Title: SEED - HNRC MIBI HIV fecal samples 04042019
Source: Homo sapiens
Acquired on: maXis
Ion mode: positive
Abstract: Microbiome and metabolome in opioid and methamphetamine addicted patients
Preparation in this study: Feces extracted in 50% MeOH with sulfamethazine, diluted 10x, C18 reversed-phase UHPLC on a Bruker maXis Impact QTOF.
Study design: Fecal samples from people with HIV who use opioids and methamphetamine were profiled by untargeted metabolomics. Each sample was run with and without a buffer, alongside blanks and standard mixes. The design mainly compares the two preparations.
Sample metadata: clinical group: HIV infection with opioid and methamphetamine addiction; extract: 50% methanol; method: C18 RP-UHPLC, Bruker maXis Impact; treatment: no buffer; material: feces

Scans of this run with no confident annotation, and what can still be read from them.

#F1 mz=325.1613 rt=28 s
72.0819   8
84.0807   9 C5H10N+
102.0549   6 C4H8NO2+
112.0850   5
129.1035   16
136.0734   16
146.1161   9
152.0555   100 C5H6N5O+ from *n1cnc2c(O)nc(N)nc21
266.1517   5
Call: Likely Valacyclovir, CC(C)C(N)C(=O)OCCOCn1cnc2c(O)nc(N)nc21 (C13H20N6O4, [M+H]+). (p = 0.80).
Structure candidates for C13H20N6O4 [M+H]+, most likely first: 80% Valacyclovir, CC(C)C(N)C(=O)OCCOCn1cnc2c(O)nc(N)nc21 | 9% CCCC(N)C(=O)OCCOCn1cnc2c(=O)[nH]c(N)nc21 | 11% something else

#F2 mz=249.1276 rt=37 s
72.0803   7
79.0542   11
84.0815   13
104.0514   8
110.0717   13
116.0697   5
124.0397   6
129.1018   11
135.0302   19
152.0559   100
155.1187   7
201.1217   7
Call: Fragments with one fitting formula: 129.1018 C6H13N2O+, 116.0697 C5H10NO2+, 79.0542 C6H7+, 72.0803 C4H10N+.

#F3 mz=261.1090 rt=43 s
109.0500   4 C4H5N4+
134.0456   37 C5H4N5+
151.0718   100
152.0568   10 C5H6N5O+
Call: C11H13N6O2+; most likely C11H12N6O2 as [M+H]+. No structure assigned. (p = 0.78).
Structure candidates for C11H12N6O2 [M+H]+, most likely first: 19% Nc1nc(N)c2ncn(C3C=CC(C(=O)O)C3)c2n1 (in silico) | 81% something else

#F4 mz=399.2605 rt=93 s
70.0637   15
86.0973   19
110.0761   4
112.0858   5 C5H10N3+
129.1007   5
185.1623   10
186.1687   6
187.1070   100 C8H15N2O3+
188.1127   8
Call: C19H35N4O5+; most likely C19H34N4O5 as [M+H]+. No structure assigned. Likely class: Polypeptides. A better scan would help confirm this. (p = 0.75).
Structure candidates for C19H34N4O5 [M+H]+, most likely first: 5% CCC(C)C(NC(=O)C(N)C(C)C)C(=O)N1CCCC1C(=O)NC(C)C(=O)O (in silico) | 4% CC(C)CC(N)C(=O)NC(C(=O)N1CCCC1C(=O)NC(C)C(=O)O)C(C)C (in silico) | 3% CCC(C)C(N)C(=O)NC(C(=O)N1CCCC1C(=O)NC(C)C(=O)O)C(C)C (in silico) | 88% something else

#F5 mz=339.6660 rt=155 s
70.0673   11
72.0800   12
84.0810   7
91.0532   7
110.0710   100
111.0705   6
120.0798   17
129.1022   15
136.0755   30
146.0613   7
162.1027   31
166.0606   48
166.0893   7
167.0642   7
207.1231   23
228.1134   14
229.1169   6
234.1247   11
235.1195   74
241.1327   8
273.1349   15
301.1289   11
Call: Fragments with one fitting formula: 136.0755 C8H10NO+, 129.1022 C6H13N2O+, 120.0798 C8H10N+, 110.0710 C5H8N3+, 84.0810 C5H10N+, 72.0800 C4H10N+.

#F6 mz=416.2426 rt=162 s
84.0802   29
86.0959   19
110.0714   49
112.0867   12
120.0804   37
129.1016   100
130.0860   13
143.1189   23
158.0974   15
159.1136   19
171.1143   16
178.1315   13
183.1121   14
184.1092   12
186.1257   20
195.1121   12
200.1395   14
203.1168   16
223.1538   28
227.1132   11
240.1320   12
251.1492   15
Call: Fragments with one fitting formula: 130.0860 C6H12NO2+, 120.0804 C8H10N+, 112.0867 C5H10N3+, 86.0959 C5H12N+, 84.0802 C5H10N+.

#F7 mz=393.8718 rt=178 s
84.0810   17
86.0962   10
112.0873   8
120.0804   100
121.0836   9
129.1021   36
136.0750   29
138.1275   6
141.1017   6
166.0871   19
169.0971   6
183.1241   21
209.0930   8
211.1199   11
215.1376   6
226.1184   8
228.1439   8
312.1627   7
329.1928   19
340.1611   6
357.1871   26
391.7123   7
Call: Fragments with one fitting formula: 169.0971 C8H13N2O2+, 141.1017 C7H13N2O+, 138.1275 C9H16N+, 129.1021 C6H13N2O+, 120.0804 C8H10N+, 86.0962 C5H12N+, 84.0810 C5H10N+.

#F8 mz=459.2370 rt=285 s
81.0325   100 C5H5O+
95.0496   32 C6H7O+
123.0439   38 C7H7O2+
135.0806   21 C9H11O+
143.0845   22 C11H11+
157.1007   21 C12H13+
159.0796   22 C11H11O+
169.0989   22
171.1156   38 C13H15+
173.0958   67 C12H13O+
185.1315   25 C14H17+
187.1471   21 C14H19+
195.1143   21
211.1463   25
215.1053   90 C14H15O2+
229.1208   21 C15H17O2+
237.1258   21 C17H17O+
271.1675   20 C18H23O2+
353.2111   45 C23H29O3+
363.1942   26 C24H27O3+ loss of C2H8O4
381.2067   49
441.2301   20
Call: C26H35O7+; most likely C26H34O7 as [M+H]+. No structure assigned. (p = 0.74)

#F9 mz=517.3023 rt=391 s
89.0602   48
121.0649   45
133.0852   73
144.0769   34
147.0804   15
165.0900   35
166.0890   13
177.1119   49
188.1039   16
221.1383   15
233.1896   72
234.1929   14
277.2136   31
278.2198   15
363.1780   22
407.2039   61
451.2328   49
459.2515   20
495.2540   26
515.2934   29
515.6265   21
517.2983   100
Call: Fragments with one fitting formula: 121.0649 C8H9O+.

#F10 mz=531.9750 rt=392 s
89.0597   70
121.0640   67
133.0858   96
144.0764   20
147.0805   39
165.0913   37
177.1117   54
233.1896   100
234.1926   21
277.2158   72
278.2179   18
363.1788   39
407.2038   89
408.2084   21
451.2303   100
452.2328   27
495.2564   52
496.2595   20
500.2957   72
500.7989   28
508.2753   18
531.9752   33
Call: Fragments with one fitting formula: 144.0764 C5H10N3O2+, 133.0858 C6H13O3+, 89.0597 C4H9O2+.

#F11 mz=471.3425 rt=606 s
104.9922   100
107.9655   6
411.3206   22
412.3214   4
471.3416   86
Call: Tentative formulas, best first: C25H47N2O6+ 0.27. Neutral losses: C2H4O2 to 411.3206.

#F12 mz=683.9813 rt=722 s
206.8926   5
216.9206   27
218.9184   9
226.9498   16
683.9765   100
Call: Likely inorganic or metal-containing ion. (p = 0.65)
